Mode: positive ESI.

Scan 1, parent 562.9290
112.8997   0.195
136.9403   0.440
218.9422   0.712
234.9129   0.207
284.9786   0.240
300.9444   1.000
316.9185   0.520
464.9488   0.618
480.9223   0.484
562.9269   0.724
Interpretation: Likely inorganic or metal-containing ion. Confidence 0.80. RT = 0.5 min

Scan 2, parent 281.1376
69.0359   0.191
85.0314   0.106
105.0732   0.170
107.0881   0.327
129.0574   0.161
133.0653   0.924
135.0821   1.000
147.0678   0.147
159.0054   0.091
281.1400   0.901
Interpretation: Tentative composition C15H21O5+. This scan alone may not settle the call. Some main peaks are unassigned, so the spectrum may be mixed. RT = 0.8 min

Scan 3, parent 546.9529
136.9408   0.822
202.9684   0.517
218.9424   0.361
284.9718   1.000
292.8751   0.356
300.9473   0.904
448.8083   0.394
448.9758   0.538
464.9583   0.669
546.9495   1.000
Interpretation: Likely inorganic or metal-containing ion. Confidence 0.80. RT = 0.4 min

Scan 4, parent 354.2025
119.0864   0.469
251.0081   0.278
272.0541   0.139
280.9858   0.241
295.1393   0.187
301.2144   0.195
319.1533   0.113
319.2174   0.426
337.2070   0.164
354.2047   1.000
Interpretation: Low-mass fragments fit 119.0864 C9H11+. Formula: undetermined. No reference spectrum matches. RT = 0.5 min

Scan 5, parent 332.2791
95.0868   0.140 C7H11+
107.0861   0.137 C8H11+
121.1010   0.154 C9H13+
135.1171   0.721 C10H15+
153.1274   0.241 C10H17O+
191.1797   1.000
209.1912   0.133
223.0633   0.178
297.2435   0.168 C18H33O3+
332.2797   0.264 C18H38NO4+ (precursor)
Interpretation: Likely formula C18H34O4 ([M+NH4]+, ion C18H38NO4+). Confidence 0.74. RT = 0.9 min.
Possible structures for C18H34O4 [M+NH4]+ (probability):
CC(C)CC(C)(C#CC(C)(CC(C)C)OCCO)OCCO 49%
2-(2-hydroxyethoxy)ethyl (Z)-tetradec-9-enoate, CCCCC=CCCCCCCCC(=O)OCCOCCO 4%
something else 47%

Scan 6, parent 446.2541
119.0865   0.339 C9H11+
133.1014   0.307 C10H13+
135.0812   0.124 C9H11O+
149.0969   0.124 C10H13O+
281.1441   0.055
383.9782   0.035
415.2141   0.039
428.8934   0.045
429.2278   1.000 C25H33O6+
446.2589   0.193 C25H36NO6+ (precursor)
Interpretation: Tentative composition C25H36NO6+. This scan alone may not settle the call. Confidence 0.68. RT = 0.8 min.
Possible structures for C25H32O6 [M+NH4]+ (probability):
Cc1ccc(C2OC(C(O)CO)C3OC(c4ccc(C)c(C)c4)OC(C)C3O2)cc1C 8%
Cc1ccc(C2OC3COC(c4ccc(C(C)C)cc4)OC3C(C(O)CO)O2)cc1C 6%
Cc1ccc(C2OCC3OC(c4ccc(C(C)C)cc4)OC(C(O)CO)C3O2)cc1C 3%
something else 83%

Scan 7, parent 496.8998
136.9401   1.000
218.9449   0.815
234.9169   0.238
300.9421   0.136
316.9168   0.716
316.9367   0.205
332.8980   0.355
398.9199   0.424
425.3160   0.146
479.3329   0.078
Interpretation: Likely inorganic or metal-containing ion. Confidence 0.80. RT = 0.5 min

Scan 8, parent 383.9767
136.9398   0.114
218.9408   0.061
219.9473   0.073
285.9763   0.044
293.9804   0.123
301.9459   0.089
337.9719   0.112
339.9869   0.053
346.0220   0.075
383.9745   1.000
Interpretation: Likely inorganic or metal-containing ion. Confidence 0.80. RT = 0.5 min

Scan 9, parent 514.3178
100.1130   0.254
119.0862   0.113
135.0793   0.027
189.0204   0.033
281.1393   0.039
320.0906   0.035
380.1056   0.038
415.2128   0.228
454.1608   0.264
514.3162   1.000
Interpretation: Low-mass fragments fit 119.0862 C9H11+, 100.1130 C6H14N+. Formula: undetermined. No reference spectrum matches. RT = 0.9 min

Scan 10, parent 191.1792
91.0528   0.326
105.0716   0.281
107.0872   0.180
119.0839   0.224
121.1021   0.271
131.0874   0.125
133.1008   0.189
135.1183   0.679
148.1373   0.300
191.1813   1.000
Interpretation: Low-mass fragments fit 133.1008 C10H13+, 121.1021 C9H13+. Formula: undetermined. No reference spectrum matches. RT = 0.8 min

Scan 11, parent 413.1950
69.0348   0.053
79.0542   0.038
105.0724   0.047
119.0884   0.060
133.0651   1.000 C9H9O+
135.0749   0.043
263.1283   0.281 C15H19O4+
279.1237   0.714 C15H19O5+
395.1845   0.036
413.1951   0.429 C24H29O6+ (precursor)
Interpretation: Likely formula C24H28O6 ([M+H]+, ion C24H29O6+). Confidence 0.89. RT = 0.8 min

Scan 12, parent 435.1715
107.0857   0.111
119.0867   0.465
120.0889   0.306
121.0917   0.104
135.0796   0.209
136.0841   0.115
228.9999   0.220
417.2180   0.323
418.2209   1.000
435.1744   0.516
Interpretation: Low-mass fragments fit 119.0867 C9H11+, 107.0857 C8H11+. Formula: undetermined. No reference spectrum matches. RT = 0.6 min

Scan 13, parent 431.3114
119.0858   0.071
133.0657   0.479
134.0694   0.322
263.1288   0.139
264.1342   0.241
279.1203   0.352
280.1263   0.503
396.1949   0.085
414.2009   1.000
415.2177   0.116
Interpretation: Tentative composition C27H43O4+. Some main peaks are unassigned, so the spectrum may be mixed. RT = 0.8 min

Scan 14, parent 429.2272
105.0732   0.094
119.0860   0.435 C9H11+
133.1022   0.691 C10H13+
135.0827   0.049
149.0934   0.039 C8H14NaO+
239.0944   0.033
318.9289   0.019
327.1818   0.019
327.1958   0.057 C21H27O3+
429.2277   1.000 C23H34NaO6+ (precursor)
Interpretation: Tentative composition C23H34NaO6+. This scan alone may not settle the call. Confidence 0.73. RT = 0.8 min

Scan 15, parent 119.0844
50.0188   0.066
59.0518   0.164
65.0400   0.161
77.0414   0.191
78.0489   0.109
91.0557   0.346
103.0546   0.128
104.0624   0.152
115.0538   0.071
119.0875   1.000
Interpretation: Low-mass fragments fit 103.0546 C8H7+. Formula: undetermined. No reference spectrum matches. RT = 0.6 min

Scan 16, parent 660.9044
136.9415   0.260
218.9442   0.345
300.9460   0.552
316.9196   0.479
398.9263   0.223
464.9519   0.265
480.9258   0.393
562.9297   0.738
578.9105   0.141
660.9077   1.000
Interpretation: Likely inorganic or metal-containing ion. Confidence 0.80. RT = 0.4 min

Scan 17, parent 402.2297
105.0704   0.031
133.0654   1.000 C9H9O+
235.1320   0.023
251.1280   0.512 C14H19O4+
385.1988   0.146 C23H29O5+
402.2297   0.023 C23H32NO5+ (precursor)
Interpretation: Tentative composition C23H32NO5+. Confidence 0.67. RT = 0.9 min

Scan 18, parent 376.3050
107.0875   0.124
121.1021   0.154 C9H13+
133.0861   0.166
135.1169   0.716 C10H15+
151.0971   0.587 C6H15O4+
153.1271   0.183 C10H17O+
191.1807   1.000 C14H23+
209.1902   0.176
341.2707   0.254 C20H37O4+
376.3067   0.899 C20H42NO5+ (precursor)
Interpretation: Tentative composition C20H42NO5+. Confidence 0.75. RT = 0.9 min

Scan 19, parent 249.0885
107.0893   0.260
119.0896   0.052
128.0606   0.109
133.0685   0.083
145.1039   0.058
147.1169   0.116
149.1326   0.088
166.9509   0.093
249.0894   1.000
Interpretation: Tentative composition C12H18KO3+. This ion alone may not settle the call. RT = 0.5 min

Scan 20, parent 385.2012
83.0626   0.021
105.0769   0.072
119.0865   0.026
130.0559   0.020
133.0656   1.000 C9H9O+
251.1293   0.384 C14H19O4+
Interpretation: Likely formula C23H28O5 ([M+H]+, ion C23H29O5+). Confidence 0.85. RT = 0.9 min

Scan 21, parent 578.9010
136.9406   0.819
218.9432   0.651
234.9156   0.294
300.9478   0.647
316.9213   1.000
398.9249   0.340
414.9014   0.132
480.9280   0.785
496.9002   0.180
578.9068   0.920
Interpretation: Likely inorganic or metal-containing ion. Confidence 0.80. RT = 0.4 min

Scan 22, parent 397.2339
95.0542   0.015
119.0853   0.366 C9H11+
133.0627   0.020
135.0834   0.034
149.0250   0.038
199.1106   0.017
263.1277   0.022
337.2069   0.027
380.2125   0.019
397.2364   1.000 C20H38KO5+ (precursor)
Interpretation: Tentative composition C20H38KO5+. This ion alone may not settle the call. Confidence 0.69. RT = 0.8 min

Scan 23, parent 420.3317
89.0612   0.158
121.1017   0.116 C9H13+
135.1162   0.414 C10H15+
151.0994   0.135 C9H13NO+•
153.1282   0.087 C10H17O+
191.1805   0.389 C14H23+
195.1228   0.864 C8H19O5+
297.2400   0.106
385.2935   0.086 C22H41O5+
420.3294   1.000 C22H46NO6+ (precursor)
Interpretation: Likely formula C22H42O6 ([M+NH4]+, ion C22H46NO6+). Confidence 0.80. RT = 0.8 min

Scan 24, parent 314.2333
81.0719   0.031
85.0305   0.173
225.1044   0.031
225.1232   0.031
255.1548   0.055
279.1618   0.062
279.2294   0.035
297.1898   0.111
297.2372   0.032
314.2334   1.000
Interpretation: Tentative composition C17H32NO4+. RT = 0.5 min

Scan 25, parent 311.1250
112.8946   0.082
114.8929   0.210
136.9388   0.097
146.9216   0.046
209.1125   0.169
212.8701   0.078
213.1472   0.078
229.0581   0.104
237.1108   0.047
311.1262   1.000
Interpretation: Tentative composition C11H23N2O6S+. This spectrum alone may not be enough to confirm it. RT = 0.5 min

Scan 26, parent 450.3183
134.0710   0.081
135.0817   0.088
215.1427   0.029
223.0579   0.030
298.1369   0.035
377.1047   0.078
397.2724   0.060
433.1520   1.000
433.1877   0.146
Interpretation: Tentative composition C26H44NO5+. This scan alone may not settle the call. Some main peaks are unassigned, so the spectrum may be mixed. RT = 0.6 min

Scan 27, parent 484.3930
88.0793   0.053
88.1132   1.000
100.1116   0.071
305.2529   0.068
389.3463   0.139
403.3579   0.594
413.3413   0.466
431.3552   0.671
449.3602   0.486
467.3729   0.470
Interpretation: Low-mass fragments fit 100.1116 C6H14N+, 88.1132 C5H14N+. Formula: undetermined. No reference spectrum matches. RT = 0.9 min

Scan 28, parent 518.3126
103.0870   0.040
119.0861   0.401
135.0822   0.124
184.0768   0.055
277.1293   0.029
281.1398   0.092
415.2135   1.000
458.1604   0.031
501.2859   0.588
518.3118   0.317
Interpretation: Losses from the precursor: NH3 to 501.2859. Low-mass fragments fit 119.0861 C9H11+. Formula: undetermined. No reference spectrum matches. RT = 0.9 min

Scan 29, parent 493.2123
165.0310   0.064 C5H10O4P+
175.0148   0.081 C6H8O4P+
275.0695   0.068
331.1320   0.448
377.0914   0.162 C15H23O7P2+
387.1966   0.117
395.0989   0.318
433.1514   0.239 C19H31O7P2+
451.1658   1.000 C19H33O8P2+
493.2140   0.736 C22H39O8P2+ (precursor)
Interpretation: Tentative composition C22H39O8P2+. This ion alone may not settle the call. Confidence 0.52. RT = 0.9 min

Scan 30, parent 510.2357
321.0337   0.040
331.1319   0.289
339.0385   0.037
377.0925   0.131
387.1943   0.181
395.1014   0.343 C15H25O8P2+
433.1552   0.209 C19H31O7P2+
451.1651   1.000 C19H33O8P2+
493.2124   0.857 C22H39O8P2+
510.2390   0.133 C22H42NO8P2+ (precursor)
Interpretation: Likely formula C22H38O8P2 ([M+NH4]+, ion C22H42NO8P2+). This scan alone may not settle the call. Confidence 0.79. RT = 0.9 min

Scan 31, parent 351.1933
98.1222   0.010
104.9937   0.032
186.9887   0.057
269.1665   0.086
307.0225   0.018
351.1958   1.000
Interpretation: Tentative composition C18H32KO4+. This ion alone may not settle the call. RT = 0.5 min

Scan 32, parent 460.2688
119.0863   0.547 C9H11+
129.0600   0.018
135.0817   0.175 C9H11O+
147.0656   0.016
277.1011   0.018
281.1407   0.126 C18H19NO2+•
415.2117   0.779 C24H31O6+
421.9222   0.017
460.2697   1.000 C26H38NO6+ (precursor)
Interpretation: Tentative composition C26H38NO6+. Confidence 0.59. RT = 0.6 min

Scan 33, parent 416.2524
91.0553   0.028
107.0863   0.022
119.0865   1.000 C9H11+
120.0897   0.609
133.0651   0.025
135.0809   0.092 C9H11O+
136.0841   0.054
282.1435   0.029
Interpretation: Tentative composition C23H34N3O4+. This spectrum alone may not be enough to confirm it. Confidence 0.55. RT = 0.7 min

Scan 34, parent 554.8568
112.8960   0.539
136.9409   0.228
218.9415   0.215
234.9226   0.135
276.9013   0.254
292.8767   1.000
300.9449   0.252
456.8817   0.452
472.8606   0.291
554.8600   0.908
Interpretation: Likely inorganic or metal-containing ion. Confidence 0.80. RT = 0.4 min

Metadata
Organism or sample type: Homo sapiens
This injection: clinical group: control; material: plasma
Title: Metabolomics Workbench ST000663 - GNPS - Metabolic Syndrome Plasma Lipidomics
